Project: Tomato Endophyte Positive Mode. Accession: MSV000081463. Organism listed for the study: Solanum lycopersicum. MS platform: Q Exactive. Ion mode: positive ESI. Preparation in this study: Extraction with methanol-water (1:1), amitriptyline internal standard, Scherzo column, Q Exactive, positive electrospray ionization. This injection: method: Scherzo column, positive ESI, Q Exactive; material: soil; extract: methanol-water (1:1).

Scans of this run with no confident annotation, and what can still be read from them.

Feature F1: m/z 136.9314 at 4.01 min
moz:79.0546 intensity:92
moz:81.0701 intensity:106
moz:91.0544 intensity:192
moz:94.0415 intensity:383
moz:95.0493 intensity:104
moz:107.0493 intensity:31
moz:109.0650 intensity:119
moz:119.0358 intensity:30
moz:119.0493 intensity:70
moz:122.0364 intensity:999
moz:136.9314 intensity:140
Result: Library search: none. Formula: undetermined.

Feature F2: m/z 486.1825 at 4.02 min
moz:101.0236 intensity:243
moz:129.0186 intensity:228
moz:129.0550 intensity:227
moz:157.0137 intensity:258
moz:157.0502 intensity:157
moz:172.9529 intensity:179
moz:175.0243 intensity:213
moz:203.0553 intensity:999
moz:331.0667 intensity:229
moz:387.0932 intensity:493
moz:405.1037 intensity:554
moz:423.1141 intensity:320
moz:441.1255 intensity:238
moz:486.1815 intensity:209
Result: C18H32NO14+; most likely C18H28O14 as [M+NH4]+. No structure assigned.
Peak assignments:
- 101.0236: C4H5O3+
- 129.0186: C5H5O4+
- 129.0550: C6H9O3+
- 157.0137: C6H5O5+
- 157.0502: C7H9O4+
- 175.0243: C6H7O6+
- 203.0553: C8H11O6+
- 387.0932: C16H19O11+ (C2H13NO3 lost)
- 405.1037: C16H21O12+ (C2H11NO2 lost)
- 423.1141: C16H23O13+ (C2H9NO lost)
- 441.1255: C16H25O14+ (C2H7N lost)
- 486.1815: C18H32NO14+ precursor

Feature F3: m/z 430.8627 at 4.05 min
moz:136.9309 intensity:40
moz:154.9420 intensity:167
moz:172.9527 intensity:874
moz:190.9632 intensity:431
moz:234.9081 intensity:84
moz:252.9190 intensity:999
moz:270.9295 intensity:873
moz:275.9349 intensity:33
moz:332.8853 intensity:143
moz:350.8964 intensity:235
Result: Reads as inorganic or metal-containing ion.

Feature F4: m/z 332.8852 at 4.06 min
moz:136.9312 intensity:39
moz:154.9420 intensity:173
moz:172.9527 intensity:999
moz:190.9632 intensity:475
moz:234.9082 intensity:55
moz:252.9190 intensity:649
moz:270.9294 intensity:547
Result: Reads as inorganic or metal-containing ion.

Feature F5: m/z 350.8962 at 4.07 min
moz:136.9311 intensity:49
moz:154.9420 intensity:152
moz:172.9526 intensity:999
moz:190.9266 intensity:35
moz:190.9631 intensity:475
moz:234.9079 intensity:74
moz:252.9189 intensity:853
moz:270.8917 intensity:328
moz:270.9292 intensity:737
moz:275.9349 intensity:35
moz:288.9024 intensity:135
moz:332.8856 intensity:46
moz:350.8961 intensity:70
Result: Reads as inorganic or metal-containing ion.

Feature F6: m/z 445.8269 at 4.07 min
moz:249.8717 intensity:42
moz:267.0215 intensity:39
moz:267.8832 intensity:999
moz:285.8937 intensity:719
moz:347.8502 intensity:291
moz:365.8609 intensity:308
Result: Reads as inorganic or metal-containing ion.

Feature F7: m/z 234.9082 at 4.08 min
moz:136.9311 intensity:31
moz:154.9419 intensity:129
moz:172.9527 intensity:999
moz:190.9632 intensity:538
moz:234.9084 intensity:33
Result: Reads as inorganic or metal-containing ion.

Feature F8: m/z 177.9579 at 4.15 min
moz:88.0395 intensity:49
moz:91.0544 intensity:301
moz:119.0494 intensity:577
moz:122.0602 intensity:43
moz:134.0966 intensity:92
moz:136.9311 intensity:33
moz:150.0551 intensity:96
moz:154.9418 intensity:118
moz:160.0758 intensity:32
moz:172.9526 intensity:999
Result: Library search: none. Formula: undetermined.

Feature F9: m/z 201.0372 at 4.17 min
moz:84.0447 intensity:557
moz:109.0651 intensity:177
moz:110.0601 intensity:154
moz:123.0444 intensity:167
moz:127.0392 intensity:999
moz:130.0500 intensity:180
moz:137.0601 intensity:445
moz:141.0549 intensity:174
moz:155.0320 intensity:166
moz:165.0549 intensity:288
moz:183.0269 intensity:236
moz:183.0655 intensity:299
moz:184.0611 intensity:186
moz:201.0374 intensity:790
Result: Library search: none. Formula: undetermined. Mass differences fit H2O to 183.0269, CH2O2 to 155.0320.

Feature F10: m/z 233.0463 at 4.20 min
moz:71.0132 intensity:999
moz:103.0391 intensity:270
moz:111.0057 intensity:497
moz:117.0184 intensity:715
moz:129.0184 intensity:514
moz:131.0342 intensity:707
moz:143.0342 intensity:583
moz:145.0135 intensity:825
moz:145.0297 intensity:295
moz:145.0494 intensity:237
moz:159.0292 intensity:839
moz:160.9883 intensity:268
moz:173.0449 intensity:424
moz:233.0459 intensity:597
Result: C7H14NaO5S+; most likely C7H14O5S as [M+Na]+. No structure assigned. This ion alone may not settle the call.
Peak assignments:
- 71.0132: C3H3O2+
- 103.0391: C4H7O3+
- 111.0057: C3H4NaO3+
- 117.0184: C4H5O4+
- 129.0184: C5H5O4+
- 131.0342: C5H7O4+
- 143.0342: C6H7O4+ (CH7NaOS lost)
- 145.0297: C4H10NaO2S+ (C3H4O3 lost)
- 145.0494: C6H9O4+ (CH5NaOS lost)
- 160.9883: C3H6NaO4S+ (C4H8O lost)
- 233.0459: C7H14NaO5S+ precursor

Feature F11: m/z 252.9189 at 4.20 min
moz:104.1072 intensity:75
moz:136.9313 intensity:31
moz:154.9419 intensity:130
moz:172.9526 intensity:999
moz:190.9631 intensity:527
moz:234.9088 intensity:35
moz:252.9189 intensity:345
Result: Reads as inorganic or metal-containing ion.

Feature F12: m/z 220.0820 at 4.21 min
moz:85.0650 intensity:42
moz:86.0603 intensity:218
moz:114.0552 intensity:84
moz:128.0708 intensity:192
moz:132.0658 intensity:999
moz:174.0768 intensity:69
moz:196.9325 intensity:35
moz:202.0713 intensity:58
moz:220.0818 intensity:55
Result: [M+H]+ of C8H13NO6, probably 2-(1-carboxyethylamino)pentanedioic acid, CC(NC(CCC(=O)O)C(=O)O)C(=O)O. Class: Carboxylic acids and derivatives.
Possible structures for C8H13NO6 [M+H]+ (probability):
- 2-(1-carboxyethylamino)pentanedioic acid, CC(NC(CCC(=O)O)C(=O)O)C(=O)O (76%)
- 2-(1-carboxypropan-2-ylamino)butanedioic acid, CC(CC(=O)O)NC(CC(=O)O)C(=O)O (4%)
- other (20%)
Peak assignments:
- 85.0650: C5H9O+
- 86.0603: C4H8NO+
- 114.0552: C5H8NO2+
- 128.0708: C6H10NO2+ (C2H4O4 lost)
- 132.0658: C5H10NO3+ (C3H4O3 lost)
- 174.0768: C7H12NO4+ (CH2O2 lost)
- 202.0713: C8H12NO5+ (H2O lost)
- 220.0818: C8H14NO6+ precursor

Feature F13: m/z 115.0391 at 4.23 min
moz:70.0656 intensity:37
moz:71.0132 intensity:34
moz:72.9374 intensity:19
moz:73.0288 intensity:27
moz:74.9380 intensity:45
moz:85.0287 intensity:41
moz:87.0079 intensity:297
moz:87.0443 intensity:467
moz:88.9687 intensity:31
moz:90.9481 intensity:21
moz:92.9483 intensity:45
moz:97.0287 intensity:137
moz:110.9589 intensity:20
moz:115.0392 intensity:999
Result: C5H7O3+; most likely C5H6O3 as [M+H]+. No structure assigned.
Possible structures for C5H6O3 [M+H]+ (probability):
- 2,3-dihydro-1,4-dioxepin-5-one, O=C1C=COCCO1 (10%)
- 2H-pyran-4,5-diol, OC1=CCOC=C1O (3%)
- other (87%)
Peak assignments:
- 71.0132: C3H3O2+ (C2H4O lost)
- 73.0288: C3H5O2+ (C2H2O lost)
- 85.0287: C4H5O2+ (CH2O lost)
- 87.0079: C3H3O3+ (C2H4 lost)
- 87.0443: C4H7O2+ (CO lost)
- 97.0287: C5H5O2+ (H2O lost)
- 115.0392: C5H7O3+ precursor

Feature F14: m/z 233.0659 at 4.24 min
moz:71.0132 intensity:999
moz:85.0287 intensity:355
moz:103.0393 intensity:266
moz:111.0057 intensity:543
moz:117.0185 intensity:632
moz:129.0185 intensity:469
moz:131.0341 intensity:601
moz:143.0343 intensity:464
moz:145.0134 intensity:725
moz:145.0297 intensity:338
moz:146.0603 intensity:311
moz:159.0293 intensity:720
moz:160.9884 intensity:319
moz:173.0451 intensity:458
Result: C9H13O7+; most likely C9H12O7 as [M+H]+. No structure assigned.
Peak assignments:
- 71.0132: C3H3O2+
- 85.0287: C4H5O2+
- 103.0393: C4H7O3+
- 117.0185: C4H5O4+
- 129.0185: C5H5O4+
- 131.0341: C5H7O4+
- 143.0343: C6H7O4+ (C3H6O3 lost)
- 145.0134: C5H5O5+ (C4H8O2 lost)
- 159.0293: C6H7O5+ (C3H6O2 lost)
- 173.0451: C7H9O5+ (C2H4O2 lost)

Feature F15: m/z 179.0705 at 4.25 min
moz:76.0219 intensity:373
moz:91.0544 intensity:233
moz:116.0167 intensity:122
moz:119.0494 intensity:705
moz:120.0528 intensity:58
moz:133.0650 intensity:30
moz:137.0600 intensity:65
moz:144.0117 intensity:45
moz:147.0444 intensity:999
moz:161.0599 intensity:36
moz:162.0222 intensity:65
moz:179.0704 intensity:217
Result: Tentatively Methyl 4-hydroxycinnamate, COC(=O)C=Cc1ccc(O)cc1 or a related isomer (C10H10O3, [M+H]+).
Possible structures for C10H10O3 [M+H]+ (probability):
- Methyl 4-hydroxycinnamate, COC(=O)C=Cc1ccc(O)cc1 (41%)
- other (59%)
Peak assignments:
- 91.0544: C7H7+ (C3H4O3 lost)
- 119.0494: C8H7O+ (C2H4O2 lost)
- 137.0600: C8H9O2+ (C2H2O lost)
- 147.0444: C9H7O2+ (CH4O lost)
- 179.0704: C10H11O3+ precursor

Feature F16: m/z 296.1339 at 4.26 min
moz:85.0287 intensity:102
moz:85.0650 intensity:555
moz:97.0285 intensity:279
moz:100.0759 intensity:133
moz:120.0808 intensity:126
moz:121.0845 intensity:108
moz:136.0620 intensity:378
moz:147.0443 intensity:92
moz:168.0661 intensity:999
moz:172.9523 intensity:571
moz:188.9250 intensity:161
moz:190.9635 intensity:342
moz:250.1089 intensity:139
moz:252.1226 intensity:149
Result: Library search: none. Formula: undetermined. Fragments with one fitting formula: 168.0661 C8H10NO3+, 100.0759 C5H10NO+, 85.0650 C5H9O+, 85.0287 C4H5O2+.

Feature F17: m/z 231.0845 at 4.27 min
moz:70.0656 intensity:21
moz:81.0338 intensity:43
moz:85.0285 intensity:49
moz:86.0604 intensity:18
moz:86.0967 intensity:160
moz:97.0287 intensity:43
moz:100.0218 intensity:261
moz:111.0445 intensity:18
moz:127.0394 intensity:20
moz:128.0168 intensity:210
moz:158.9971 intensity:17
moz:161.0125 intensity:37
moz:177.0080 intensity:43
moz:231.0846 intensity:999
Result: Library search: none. Formula: undetermined. Fragments with one fitting formula: 86.0604 C4H8NO+, 85.0285 C4H5O2+, 81.0338 C5H5O+, 70.0656 C4H8N+.

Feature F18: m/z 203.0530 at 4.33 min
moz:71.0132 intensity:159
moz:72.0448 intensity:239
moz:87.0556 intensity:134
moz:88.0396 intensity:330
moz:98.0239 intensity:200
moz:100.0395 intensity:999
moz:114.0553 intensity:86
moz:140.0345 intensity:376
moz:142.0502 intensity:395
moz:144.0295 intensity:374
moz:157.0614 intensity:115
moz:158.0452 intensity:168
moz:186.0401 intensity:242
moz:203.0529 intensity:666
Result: Tentative composition C6H12NaO6+. A better scan would help confirm this. Some main peaks are unassigned, so the spectrum may be mixed.

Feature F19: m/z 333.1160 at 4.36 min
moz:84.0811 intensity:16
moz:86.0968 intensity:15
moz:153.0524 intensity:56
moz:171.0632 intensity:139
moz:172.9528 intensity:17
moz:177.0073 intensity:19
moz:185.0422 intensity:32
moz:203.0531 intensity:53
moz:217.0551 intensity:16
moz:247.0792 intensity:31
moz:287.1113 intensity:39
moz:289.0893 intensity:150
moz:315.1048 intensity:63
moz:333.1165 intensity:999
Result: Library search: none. Formula: undetermined. Mass differences fit H2O to 315.1048, CH2O2 to 287.1113, C6H10O5 to 171.0632, C6H12O6 to 153.0524. Fragments with one fitting formula: 86.0968 C5H12N+, 84.0811 C5H10N+.

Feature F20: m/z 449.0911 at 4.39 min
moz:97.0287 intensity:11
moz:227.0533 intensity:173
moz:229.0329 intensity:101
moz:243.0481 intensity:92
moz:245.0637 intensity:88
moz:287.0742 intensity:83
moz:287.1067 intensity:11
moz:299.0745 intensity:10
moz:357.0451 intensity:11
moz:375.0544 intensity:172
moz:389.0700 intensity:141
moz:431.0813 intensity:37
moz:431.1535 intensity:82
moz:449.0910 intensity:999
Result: C15H22NaO14+; most likely C15H22O14 as [M+Na]+. No structure assigned.
Peak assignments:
- 97.0287: C5H5O2+
- 227.0533: C8H12NaO6+
- 229.0329: C7H10NaO7+
- 243.0481: C8H12NaO7+
- 245.0637: C8H14NaO7+
- 287.0742: C10H16NaO8+
- 299.0745: C11H16NaO8+
- 389.0700: C13H18NaO12+ (C2H4O2 lost)
- 431.0813: C15H20NaO13+ (H2O lost)
- 449.0910: C15H22NaO14+ precursor

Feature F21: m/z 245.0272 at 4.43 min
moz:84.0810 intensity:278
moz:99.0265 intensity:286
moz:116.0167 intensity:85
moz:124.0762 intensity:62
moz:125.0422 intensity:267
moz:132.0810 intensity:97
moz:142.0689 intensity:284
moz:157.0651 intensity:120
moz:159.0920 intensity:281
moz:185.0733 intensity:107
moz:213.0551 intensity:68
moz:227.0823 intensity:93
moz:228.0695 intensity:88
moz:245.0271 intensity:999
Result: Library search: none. Formula: undetermined.

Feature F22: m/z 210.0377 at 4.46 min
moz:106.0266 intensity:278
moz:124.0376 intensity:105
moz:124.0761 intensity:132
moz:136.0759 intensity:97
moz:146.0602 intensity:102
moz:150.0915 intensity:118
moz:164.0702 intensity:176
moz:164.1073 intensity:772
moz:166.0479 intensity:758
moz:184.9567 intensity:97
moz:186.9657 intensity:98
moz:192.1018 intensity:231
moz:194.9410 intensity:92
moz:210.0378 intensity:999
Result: C7H9NNaO5+; most likely C7H9NO5 as [M+Na]+. No structure assigned.

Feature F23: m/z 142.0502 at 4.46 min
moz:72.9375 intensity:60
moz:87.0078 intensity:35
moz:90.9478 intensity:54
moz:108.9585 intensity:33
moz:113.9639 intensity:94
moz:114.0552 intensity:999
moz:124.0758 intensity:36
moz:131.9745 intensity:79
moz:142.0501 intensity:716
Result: Tentative composition C6H8NO3+.
Peak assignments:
- 114.0552: C5H8NO2+ (CO lost)
- 142.0501: C6H8NO3+ precursor

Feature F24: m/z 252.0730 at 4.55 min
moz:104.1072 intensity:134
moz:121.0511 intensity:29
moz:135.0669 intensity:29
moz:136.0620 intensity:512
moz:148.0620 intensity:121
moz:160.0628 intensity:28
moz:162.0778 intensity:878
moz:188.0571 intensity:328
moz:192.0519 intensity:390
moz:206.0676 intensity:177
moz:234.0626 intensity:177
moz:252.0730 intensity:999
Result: Tentatively 2-(9H-purin-6-ylamino)butanedioic acid, O=C(O)CC(Nc1ncnc2[nH]cnc12)C(=O)O (C9H9N5O4, [M+H]+). Class: Carboxylic acids and derivatives.
Possible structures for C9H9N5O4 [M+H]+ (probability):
- 2-(9H-purin-6-ylamino)butanedioic acid, O=C(O)CC(Nc1ncnc2[nH]cnc12)C(=O)O (60%)
- other (40%)
Peak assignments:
- 136.0620: C5H6N5+
- 148.0620: C6H6N5+
- 162.0778: C7H8N5+ (C2H2O4 lost)
- 188.0571: C8H6N5O+ (CH2O2 + H2O lost)
- 192.0519: C7H6N5O2+ (C2H4O2 lost)
- 206.0676: C8H8N5O2+ (CH2O2 lost)
- 234.0626: C9H8N5O3+ (H2O lost)
- 252.0730: C9H10N5O4+ precursor

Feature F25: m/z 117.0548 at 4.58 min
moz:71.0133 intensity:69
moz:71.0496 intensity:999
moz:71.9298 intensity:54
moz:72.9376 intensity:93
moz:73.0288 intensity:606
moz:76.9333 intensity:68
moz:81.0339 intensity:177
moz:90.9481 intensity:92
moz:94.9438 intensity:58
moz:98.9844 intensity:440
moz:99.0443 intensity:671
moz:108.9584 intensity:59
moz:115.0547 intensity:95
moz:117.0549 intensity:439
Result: C5H9O3+; most likely C5H8O3 as [M+H]+. No structure assigned.
Peak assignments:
- 71.0133: C3H3O2+ (C2H6O lost)
- 71.0496: C4H7O+ (CH2O2 lost)
- 73.0288: C3H5O2+ (C2H4O lost)
- 81.0339: C5H5O+ (2 H2O lost)
- 99.0443: C5H7O2+ (H2O lost)
- 117.0549: C5H9O3+ precursor

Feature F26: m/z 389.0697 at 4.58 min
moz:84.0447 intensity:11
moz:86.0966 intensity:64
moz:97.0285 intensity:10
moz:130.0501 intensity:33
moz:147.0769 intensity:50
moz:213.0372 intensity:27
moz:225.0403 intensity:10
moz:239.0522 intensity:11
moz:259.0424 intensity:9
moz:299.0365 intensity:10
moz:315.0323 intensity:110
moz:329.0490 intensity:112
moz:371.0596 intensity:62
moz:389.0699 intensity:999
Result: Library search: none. Formula candidates: C12H17N6O5S2+ 0.10. Mass differences fit H2O to 371.0596, C2H4O2 to 329.0490, C6H8O6 to 213.0372. Fragments with one fitting formula: 147.0769 C5H11N2O3+, 130.0501 C5H8NO3+, 97.0285 C5H5O2+, 86.0966 C5H12N+, 84.0447 C4H6NO+. Commonly read as 86.0966 (leucine or isoleucine immonium), though other structures fit.

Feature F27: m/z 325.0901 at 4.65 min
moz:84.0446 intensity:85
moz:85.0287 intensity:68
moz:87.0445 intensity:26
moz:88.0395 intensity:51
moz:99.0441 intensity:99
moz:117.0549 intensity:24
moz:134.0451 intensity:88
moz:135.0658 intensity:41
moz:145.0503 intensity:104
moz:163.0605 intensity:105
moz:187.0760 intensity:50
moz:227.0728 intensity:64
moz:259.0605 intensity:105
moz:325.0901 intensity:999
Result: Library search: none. Formula: undetermined. Fragments with one fitting formula: 117.0549 C5H9O3+, 99.0441 C5H7O2+, 88.0395 C3H6NO2+, 87.0445 C4H7O2+, 85.0287 C4H5O2+, 84.0446 C4H6NO+. Commonly read as 84.0446 (glutamate or glutamine fragment), though other structures fit.

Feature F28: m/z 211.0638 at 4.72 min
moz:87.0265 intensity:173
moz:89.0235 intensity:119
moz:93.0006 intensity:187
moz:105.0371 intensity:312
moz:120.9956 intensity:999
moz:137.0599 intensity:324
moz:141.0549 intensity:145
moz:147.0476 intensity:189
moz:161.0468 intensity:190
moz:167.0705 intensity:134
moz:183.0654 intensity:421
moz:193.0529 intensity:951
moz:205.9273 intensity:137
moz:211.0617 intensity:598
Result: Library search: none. Formula: undetermined. Mass differences fit H2O to 193.0529, CH2O2 + H2O to 147.0476. Fragments with one fitting formula: 89.0235 C3H5O3+.

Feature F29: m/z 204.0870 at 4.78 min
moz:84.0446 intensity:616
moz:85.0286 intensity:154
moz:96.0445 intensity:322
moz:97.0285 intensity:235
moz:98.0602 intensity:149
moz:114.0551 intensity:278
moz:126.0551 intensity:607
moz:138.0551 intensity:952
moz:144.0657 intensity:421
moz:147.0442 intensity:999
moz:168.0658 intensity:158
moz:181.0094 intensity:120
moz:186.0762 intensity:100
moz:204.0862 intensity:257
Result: Ion formula C8H14NO5+; adduct and structure open.
Peak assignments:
- 84.0446: C4H6NO+
- 85.0286: C4H5O2+
- 96.0445: C5H6NO+
- 97.0285: C5H5O2+
- 98.0602: C5H8NO+
- 114.0551: C5H8NO2+ (C3H6O3 lost)
- 126.0551: C6H8NO2+ (C2H6O3 lost)
- 138.0551: C7H8NO2+ (CH6O3 lost)
- 144.0657: C6H10NO3+ (C2H4O2 lost)
- 168.0658: C8H10NO3+ (2 H2O lost)
- 186.0762: C8H12NO4+ (H2O lost)
- 204.0862: C8H14NO5+ precursor
